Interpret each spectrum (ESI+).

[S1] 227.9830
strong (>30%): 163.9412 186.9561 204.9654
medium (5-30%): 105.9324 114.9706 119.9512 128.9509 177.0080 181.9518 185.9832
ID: Likely inorganic or metal-containing ion. Observed at 823 s.

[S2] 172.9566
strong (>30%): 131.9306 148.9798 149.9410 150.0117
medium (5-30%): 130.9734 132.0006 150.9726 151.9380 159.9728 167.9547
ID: Likely inorganic or metal-containing ion. This scan alone may not settle the call. Observed at 825 s.

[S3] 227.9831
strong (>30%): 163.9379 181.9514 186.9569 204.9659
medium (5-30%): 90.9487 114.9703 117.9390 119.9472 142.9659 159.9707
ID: Likely inorganic or metal-containing ion. Observed at 825 s.

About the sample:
Organism or sample type: Mus musculus
Mass spectrometer: maXis
Material: fetal liver
Treatment: poly I:C, Streptococcus
Study: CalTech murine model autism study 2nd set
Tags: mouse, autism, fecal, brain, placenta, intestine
